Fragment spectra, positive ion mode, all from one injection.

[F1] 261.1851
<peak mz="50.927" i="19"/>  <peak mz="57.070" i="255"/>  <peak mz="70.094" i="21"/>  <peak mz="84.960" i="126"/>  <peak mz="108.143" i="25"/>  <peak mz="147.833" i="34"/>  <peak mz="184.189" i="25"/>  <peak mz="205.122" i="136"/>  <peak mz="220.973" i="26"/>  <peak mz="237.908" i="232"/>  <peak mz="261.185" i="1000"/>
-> Tentative composition C17H25O2+. This scan alone may not settle the call. Retention time: 0.1 min.

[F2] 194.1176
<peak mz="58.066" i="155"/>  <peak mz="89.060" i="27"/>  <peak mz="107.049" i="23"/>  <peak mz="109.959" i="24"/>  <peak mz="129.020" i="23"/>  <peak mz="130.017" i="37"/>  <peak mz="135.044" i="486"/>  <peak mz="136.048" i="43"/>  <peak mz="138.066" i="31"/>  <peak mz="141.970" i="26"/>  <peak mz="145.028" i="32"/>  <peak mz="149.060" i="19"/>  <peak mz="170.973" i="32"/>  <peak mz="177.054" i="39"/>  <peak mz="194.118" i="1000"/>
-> Likely formula C11H15NO2 ([M+H]+, ion C11H16NO2+). This scan alone may not settle the call. Confidence 0.83. Retention time: 0.2 min.
Fragment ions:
194.118 = C11H16NO2+ (precursor)
135.044 = C8H7O2+
107.049 = C7H7O+
58.066 = C3H8N+
Candidates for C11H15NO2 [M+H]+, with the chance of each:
Butyl 4-aminobenzoate, CCCCOC(=O)c1ccc(N)cc1: 8%
CNC(C)Cc1cccc(C(=O)O)c1 (in silico): 3%
something else: 89%

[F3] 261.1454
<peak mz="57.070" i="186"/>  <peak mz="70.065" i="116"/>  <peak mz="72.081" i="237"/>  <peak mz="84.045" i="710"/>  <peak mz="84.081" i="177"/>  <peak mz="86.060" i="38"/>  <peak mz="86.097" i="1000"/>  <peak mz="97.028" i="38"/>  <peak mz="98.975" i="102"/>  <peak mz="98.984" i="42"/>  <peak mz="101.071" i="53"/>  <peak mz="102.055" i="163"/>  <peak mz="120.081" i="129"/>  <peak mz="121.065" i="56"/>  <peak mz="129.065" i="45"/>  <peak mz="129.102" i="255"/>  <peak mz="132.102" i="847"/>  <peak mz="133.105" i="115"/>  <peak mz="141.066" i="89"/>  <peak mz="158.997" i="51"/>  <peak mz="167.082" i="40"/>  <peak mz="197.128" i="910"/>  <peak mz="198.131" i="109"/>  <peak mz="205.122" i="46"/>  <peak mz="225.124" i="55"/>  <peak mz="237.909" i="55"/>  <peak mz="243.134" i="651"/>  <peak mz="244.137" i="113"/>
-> [M+H]+ of C11H20N2O5; a weak lead is Glu-Leu, CC(C)CC(NC(=O)C(N)CCC(=O)O)C(=O)O or something close to it. Confidence 0.52. Retention time: 0.7 min.
Fragment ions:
243.134 = C11H19N2O4+
225.124 = C11H17N2O3+
197.128 = C10H17N2O2+
141.066 = C6H9N2O2+
132.102 = C6H14NO2+
129.102 = C6H13N2O+
129.065 = C5H9N2O2+
121.065 = C8H9O+
120.081 = C8H10N+
102.055 = C4H8NO2+
101.071 = C4H9N2O+
86.097 = C5H12N+
84.081 = C5H10N+
84.045 = C4H6NO+
72.081 = C4H10N+
70.065 = C4H8N+
57.070 = C4H9+
Candidates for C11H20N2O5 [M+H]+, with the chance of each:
Glu-Leu, CC(C)CC(NC(=O)C(N)CCC(=O)O)C(=O)O: 23%
something else: 77%

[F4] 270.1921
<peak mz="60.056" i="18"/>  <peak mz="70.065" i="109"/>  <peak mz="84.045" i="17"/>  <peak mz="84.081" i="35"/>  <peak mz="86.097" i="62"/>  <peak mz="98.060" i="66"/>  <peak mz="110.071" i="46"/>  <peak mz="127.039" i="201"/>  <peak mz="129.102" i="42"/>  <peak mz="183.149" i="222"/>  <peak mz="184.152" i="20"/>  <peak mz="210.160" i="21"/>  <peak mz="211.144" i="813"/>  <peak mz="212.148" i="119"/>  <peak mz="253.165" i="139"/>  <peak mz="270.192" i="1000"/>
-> [M+H]+ of C12H23N5O2; a weak lead is cyclo(L-Leu-Arg), CC(C)CC1NC(=O)C(CCCNC(=N)N)NC1=O or something close to it. Confidence 0.51. Retention time: 0.7 min.
Fragment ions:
270.192 = C12H24N5O2+ (precursor)
253.165 = C12H21N4O2+
211.144 = C11H19N2O2+
183.149 = C10H19N2O+
129.102 = C6H13N2O+
110.071 = C5H8N3+
98.060 = C5H8NO+
86.097 = C5H12N+
84.081 = C5H10N+
70.065 = C4H8N+
Candidates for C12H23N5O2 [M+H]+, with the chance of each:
cyclo(L-Leu-Arg), CC(C)CC1NC(=O)C(CCCNC(=N)N)NC1=O: 36%
CCC(C)C1NC(=O)C(CCCNC(=N)N)NC1=O (in silico): 8%
something else: 56%

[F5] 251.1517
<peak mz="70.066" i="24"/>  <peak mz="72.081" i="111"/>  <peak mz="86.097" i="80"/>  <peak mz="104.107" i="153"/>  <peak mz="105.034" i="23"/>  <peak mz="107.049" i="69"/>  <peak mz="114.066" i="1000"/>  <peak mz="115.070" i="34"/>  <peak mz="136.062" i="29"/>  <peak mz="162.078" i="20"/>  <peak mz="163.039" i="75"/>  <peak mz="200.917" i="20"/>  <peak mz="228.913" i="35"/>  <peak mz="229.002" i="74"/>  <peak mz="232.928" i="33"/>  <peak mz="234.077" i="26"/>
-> Low-mass fragments fit 104.107 C5H14NO+, 86.097 C5H12N+, 72.081 C4H10N+. Retention time: 0.8 min.

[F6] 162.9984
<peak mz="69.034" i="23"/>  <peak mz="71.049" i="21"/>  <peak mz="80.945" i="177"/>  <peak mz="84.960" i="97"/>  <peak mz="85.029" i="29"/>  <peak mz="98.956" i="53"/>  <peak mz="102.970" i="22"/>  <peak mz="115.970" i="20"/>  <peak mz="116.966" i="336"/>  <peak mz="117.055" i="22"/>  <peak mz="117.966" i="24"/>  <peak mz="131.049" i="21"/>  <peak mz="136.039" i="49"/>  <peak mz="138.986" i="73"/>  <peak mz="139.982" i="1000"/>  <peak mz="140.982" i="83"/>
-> Reads as inorganic or metal-containing ion. Confidence 0.80. Retention time: 0.8 min.

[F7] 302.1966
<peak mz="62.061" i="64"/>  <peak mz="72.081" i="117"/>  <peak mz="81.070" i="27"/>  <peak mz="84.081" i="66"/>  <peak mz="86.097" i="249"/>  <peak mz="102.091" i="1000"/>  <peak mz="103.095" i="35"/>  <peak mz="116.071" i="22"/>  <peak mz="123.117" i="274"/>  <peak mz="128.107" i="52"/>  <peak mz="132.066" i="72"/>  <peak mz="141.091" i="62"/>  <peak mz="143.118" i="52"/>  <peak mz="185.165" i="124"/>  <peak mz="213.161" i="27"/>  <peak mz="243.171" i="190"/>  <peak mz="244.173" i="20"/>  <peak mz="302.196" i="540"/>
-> Tentative composition C15H28NO5+. Confidence 0.74. Retention time: 0.8 min.
Fragment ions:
302.196 = C15H28NO5+ (precursor)
141.091 = C8H13O2+
132.066 = C5H10NO3+
128.107 = C7H14NO+
123.117 = C9H15+
102.091 = C5H12NO+
86.097 = C5H12N+
84.081 = C5H10N+
72.081 = C4H10N+
62.061 = C2H8NO+
Candidates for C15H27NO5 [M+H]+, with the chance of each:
CC1(C)CC(OC(=O)CCC(=O)O)CC(C)(C)N1CCO: 18%
CCON1C(C)(C)CC(OC(=O)CCC(=O)O)CC1(C)C: 5%
something else: 77%

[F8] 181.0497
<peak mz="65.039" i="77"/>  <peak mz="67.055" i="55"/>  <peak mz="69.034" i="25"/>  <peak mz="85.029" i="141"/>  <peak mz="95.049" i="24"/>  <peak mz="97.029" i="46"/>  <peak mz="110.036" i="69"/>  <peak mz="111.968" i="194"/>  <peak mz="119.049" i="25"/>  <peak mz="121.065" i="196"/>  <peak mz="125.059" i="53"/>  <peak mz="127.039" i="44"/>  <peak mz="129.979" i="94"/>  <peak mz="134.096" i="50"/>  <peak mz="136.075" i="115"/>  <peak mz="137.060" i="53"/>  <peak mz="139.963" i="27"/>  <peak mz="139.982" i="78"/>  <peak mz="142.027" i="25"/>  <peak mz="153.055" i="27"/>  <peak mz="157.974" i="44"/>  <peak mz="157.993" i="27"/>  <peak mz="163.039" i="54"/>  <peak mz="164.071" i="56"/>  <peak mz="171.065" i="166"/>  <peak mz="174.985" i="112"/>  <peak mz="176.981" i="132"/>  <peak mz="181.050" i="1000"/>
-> [M+H-H2O]+ of C9H10O5; a weak lead is Syringic acid, COc1cc(C(=O)O)cc(OC)c1O or something close to it. Retention time: 0.8 min.

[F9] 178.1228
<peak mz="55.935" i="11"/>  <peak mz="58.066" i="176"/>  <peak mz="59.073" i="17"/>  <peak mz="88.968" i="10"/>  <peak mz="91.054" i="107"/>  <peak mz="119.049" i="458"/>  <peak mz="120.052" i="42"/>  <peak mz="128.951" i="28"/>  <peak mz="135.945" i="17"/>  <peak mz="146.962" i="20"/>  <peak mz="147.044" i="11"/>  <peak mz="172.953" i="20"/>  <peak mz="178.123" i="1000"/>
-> Ion formula C11H16NO+; adduct and structure open. This scan alone may not settle the call. Confidence 0.98. Retention time: 0.9 min.
Fragment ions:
178.123 = C11H16NO+ (precursor)
119.049 = C8H7O+
91.054 = C7H7+
58.066 = C3H8N+
Candidates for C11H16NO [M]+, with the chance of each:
(2-formylphenyl)methyl-trimethylazanium, C[N+](C)(C)Cc1ccccc1C=O: 34%
(3-formylphenyl)methyl-trimethylazanium, C[N+](C)(C)Cc1cccc(C=O)c1: 17%
trimethyl(phenacyl)azanium, C[N+](C)(C)CC(=O)c1ccccc1: 7%
(4-formylphenyl)methyl-trimethylazanium, C[N+](C)(C)Cc1ccc(C=O)cc1: 5%
something else: 37%

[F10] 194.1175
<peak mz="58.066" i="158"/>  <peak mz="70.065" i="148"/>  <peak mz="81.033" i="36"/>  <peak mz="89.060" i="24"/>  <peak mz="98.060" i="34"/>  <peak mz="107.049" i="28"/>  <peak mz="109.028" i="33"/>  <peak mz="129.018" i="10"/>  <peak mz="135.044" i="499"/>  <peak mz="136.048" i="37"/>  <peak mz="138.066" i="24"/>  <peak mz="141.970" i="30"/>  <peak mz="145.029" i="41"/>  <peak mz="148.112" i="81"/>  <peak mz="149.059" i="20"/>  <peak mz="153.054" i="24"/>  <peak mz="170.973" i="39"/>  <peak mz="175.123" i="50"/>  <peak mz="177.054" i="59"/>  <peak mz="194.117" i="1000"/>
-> Likely formula C11H15NO2 ([M+H]+, ion C11H16NO2+). Confidence 0.82. Retention time: 0.9 min.
Fragment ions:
194.117 = C11H16NO2+ (precursor)
148.112 = C10H14N+
135.044 = C8H7O2+
109.028 = C6H5O2+
107.049 = C7H7O+
98.060 = C5H8NO+
81.033 = C5H5O+
70.065 = C4H8N+
58.066 = C3H8N+

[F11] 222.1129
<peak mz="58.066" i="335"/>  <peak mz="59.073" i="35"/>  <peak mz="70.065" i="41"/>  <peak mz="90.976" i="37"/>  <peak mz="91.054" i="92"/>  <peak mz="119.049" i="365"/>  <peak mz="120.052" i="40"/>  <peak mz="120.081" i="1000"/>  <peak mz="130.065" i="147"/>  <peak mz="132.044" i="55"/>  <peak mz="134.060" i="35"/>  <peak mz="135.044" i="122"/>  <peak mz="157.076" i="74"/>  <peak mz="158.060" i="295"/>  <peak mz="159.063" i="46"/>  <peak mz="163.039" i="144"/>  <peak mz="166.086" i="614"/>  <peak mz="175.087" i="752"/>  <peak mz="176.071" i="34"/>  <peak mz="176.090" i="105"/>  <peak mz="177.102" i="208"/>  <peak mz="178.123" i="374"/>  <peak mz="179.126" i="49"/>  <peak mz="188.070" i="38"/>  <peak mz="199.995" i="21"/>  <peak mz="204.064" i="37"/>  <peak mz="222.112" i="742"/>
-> Ion formula C12H16NO3+; adduct and structure open. This scan alone may not settle the call. Confidence 0.95. Retention time: 0.9 min.
Fragment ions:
222.112 = C12H16NO3+ (precursor)
178.123 = C11H16NO+
166.086 = C9H12NO2+
163.039 = C9H7O3+
158.060 = C10H8NO+
135.044 = C8H7O2+
132.044 = C8H6NO+
130.065 = C9H8N+
120.081 = C8H10N+
119.049 = C8H7O+
91.054 = C7H7+
70.065 = C4H8N+
58.066 = C3H8N+

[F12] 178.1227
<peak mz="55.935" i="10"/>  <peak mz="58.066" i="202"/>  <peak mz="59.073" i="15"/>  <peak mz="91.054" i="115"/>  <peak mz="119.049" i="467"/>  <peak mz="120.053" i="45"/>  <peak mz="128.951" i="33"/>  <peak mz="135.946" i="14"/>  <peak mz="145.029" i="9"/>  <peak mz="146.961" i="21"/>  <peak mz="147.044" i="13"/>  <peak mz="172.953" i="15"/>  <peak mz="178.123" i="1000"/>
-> Ion formula C11H16NO+; adduct and structure open. This scan alone may not settle the call. Confidence 0.98. Retention time: 1.1 min.
Fragment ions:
178.123 = C11H16NO+ (precursor)
119.049 = C8H7O+
91.054 = C7H7+
58.066 = C3H8N+
Candidates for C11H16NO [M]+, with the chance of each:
(2-formylphenyl)methyl-trimethylazanium, C[N+](C)(C)Cc1ccccc1C=O: 34%
(3-formylphenyl)methyl-trimethylazanium, C[N+](C)(C)Cc1cccc(C=O)c1: 17%
trimethyl(phenacyl)azanium, C[N+](C)(C)CC(=O)c1ccccc1: 7%
(4-formylphenyl)methyl-trimethylazanium, C[N+](C)(C)Cc1ccc(C=O)cc1: 5%
something else: 37%

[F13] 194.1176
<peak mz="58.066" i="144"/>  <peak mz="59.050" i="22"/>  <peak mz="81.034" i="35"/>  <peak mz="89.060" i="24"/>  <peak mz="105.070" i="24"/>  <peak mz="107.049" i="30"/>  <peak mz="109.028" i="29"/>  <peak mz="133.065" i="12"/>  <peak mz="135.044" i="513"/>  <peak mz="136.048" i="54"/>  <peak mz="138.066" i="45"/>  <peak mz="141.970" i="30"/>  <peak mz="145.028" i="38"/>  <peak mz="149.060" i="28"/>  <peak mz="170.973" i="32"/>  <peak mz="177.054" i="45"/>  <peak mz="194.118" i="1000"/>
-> Tentatively (4-carboxyphenyl)methyl-trimethylazanium, C[N+](C)(C)Cc1ccc(C(=O)O)cc1 (C11H16NO2, [M]+). Confidence 0.53. Retention time: 1.1 min.
Fragment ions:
194.118 = C11H16NO2+ (precursor)
149.060 = C9H9O2+
135.044 = C8H7O2+
109.028 = C6H5O2+
107.049 = C7H7O+
105.070 = C8H9+
81.034 = C5H5O+
59.050 = C3H7O+
58.066 = C3H8N+
Candidates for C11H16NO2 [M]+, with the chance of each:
(4-carboxyphenyl)methyl-trimethylazanium, C[N+](C)(C)Cc1ccc(C(=O)O)cc1: 53%
(3-carboxyphenyl)methyl-trimethylazanium, C[N+](C)(C)Cc1cccc(C(=O)O)c1: 6%
something else: 41%

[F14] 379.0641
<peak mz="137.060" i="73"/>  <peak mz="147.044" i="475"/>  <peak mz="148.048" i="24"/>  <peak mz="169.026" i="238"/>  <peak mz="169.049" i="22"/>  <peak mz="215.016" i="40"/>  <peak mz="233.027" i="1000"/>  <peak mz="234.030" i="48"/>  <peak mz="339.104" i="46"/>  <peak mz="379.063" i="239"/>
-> Tentatively Coumaroyl + C6H9O8, O=C(C=Cc1ccc(O)cc1)OC(C(=O)O)C(O)C(O)C(O)C(=O)O (C15H16O10, [M+Na]+). Confidence 0.66. Retention time: 1.2 min.
Fragment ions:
379.063 = C15H16NaO10+ (precursor)
233.027 = C6H10NaO8+
215.016 = C6H8NaO7+
169.026 = C9H6NaO2+
147.044 = C9H7O2+
137.060 = C8H9O2+
Candidates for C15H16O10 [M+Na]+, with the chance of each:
Coumaroyl + C6H9O8, O=C(C=Cc1ccc(O)cc1)OC(C(=O)O)C(O)C(O)C(O)C(=O)O: 66%
something else: 34%

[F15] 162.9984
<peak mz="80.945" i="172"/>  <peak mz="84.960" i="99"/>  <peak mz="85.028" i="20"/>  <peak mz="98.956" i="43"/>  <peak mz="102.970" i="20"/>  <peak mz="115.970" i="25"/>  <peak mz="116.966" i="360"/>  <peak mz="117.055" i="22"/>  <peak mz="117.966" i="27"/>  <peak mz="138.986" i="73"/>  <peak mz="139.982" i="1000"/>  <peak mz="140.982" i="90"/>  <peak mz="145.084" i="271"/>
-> Reads as inorganic or metal-containing ion. Confidence 0.80. Retention time: 1.2 min.

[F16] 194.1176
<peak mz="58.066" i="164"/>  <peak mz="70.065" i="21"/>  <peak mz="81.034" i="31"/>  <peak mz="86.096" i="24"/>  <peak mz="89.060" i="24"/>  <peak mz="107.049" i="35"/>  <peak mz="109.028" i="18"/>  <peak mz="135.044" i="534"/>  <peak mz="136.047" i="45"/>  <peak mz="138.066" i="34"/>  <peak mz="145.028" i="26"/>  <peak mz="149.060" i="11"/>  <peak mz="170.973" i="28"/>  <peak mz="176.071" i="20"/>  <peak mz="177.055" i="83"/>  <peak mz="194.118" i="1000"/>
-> Tentatively (4-carboxyphenyl)methyl-trimethylazanium, C[N+](C)(C)Cc1ccc(C(=O)O)cc1 (C11H16NO2, [M]+). Confidence 0.54. Retention time: 1.3 min.
Fragment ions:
194.118 = C11H16NO2+ (precursor)
135.044 = C8H7O2+
107.049 = C7H7O+
86.096 = C5H12N+
81.034 = C5H5O+
58.066 = C3H8N+
Candidates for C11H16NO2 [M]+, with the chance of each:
(4-carboxyphenyl)methyl-trimethylazanium, C[N+](C)(C)Cc1ccc(C(=O)O)cc1: 54%
(3-carboxyphenyl)methyl-trimethylazanium, C[N+](C)(C)Cc1cccc(C(=O)O)c1: 6%
something else: 40%

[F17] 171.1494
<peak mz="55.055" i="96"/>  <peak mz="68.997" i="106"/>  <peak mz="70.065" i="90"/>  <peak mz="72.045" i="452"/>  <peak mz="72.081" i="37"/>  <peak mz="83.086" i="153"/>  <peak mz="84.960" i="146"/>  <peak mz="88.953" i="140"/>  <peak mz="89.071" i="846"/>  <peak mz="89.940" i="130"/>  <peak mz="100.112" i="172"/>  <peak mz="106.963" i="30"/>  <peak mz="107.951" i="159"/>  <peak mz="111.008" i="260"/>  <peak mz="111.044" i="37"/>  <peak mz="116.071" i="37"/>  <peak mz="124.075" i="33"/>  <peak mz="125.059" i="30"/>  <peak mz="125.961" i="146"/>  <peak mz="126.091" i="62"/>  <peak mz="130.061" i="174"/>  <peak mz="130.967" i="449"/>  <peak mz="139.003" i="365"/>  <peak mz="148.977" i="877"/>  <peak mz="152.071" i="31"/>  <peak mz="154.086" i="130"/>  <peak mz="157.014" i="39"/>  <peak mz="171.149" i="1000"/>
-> Likely formula C9H18N2O ([M+H]+, ion C9H19N2O+). Much of the strong signal is not assigned to this ion. Retention time: 1.3 min.

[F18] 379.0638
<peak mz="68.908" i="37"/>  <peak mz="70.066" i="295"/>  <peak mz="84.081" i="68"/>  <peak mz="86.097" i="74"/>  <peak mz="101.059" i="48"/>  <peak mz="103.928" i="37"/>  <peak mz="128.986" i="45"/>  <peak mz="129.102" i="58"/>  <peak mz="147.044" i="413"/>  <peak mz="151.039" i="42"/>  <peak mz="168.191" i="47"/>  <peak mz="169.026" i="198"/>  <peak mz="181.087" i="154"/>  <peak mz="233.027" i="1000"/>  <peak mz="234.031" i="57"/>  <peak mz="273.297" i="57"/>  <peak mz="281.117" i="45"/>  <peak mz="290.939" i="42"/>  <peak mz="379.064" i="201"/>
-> Low-mass fragments fit 86.097 C5H12N+, 84.081 C5H10N+, 70.066 C4H8N+. Retention time: 1.4 min.

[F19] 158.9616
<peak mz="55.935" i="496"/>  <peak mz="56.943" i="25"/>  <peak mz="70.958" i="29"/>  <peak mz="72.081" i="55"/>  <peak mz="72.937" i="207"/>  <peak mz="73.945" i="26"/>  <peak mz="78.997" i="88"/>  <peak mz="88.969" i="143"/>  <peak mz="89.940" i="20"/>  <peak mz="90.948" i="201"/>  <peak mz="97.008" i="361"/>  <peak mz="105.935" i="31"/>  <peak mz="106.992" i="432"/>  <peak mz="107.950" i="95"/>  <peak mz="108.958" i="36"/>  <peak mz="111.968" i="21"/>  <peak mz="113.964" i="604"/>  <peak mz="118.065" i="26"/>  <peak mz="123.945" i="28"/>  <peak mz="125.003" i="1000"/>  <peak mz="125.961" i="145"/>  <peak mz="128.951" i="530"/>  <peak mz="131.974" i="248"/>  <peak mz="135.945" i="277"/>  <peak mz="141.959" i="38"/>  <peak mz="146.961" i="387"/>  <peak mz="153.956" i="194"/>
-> Reads as inorganic or metal-containing ion. Confidence 0.80. Retention time: 1.4 min.

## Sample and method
Sample origin: Mus musculus
Mass spectrometer: Q Exactive
Study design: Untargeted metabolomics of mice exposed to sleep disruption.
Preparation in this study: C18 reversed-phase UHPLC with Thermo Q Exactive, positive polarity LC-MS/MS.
Strain: C57BL/6N
Treatment: sleep disruption (group not specified)
Method: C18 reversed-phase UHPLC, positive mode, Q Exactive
Dataset: ONR MouseStudy
Tags: Sleep disruption
